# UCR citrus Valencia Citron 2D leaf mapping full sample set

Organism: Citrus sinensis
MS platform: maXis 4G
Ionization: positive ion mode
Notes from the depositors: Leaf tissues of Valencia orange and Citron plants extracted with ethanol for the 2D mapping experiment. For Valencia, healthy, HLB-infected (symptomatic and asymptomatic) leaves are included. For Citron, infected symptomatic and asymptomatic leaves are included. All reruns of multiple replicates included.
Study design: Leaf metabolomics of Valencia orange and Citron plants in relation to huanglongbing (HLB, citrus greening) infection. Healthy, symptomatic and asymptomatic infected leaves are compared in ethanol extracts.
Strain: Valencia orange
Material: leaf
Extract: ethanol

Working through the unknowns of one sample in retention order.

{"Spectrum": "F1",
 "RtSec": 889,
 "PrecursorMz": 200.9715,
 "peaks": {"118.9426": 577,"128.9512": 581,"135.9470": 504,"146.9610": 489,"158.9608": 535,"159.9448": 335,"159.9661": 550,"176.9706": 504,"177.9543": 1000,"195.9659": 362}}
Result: Ion formula probably C9H3ClNaO2+. This scan alone may not settle the call. Some main peaks are unassigned, so the spectrum may be mixed.

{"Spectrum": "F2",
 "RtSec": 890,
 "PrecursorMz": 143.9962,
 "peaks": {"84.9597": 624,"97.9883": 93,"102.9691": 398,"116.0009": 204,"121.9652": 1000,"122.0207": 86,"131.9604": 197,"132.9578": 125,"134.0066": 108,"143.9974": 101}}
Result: Likely inorganic or metal-containing ion. Confidence 0.80.

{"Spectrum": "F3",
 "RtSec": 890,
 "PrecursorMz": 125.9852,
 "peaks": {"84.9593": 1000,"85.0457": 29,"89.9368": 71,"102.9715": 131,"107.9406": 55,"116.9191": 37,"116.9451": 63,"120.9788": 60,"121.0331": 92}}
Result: Reads as calcium adduct ion (CaC3H4NO2+). Confidence 0.65.
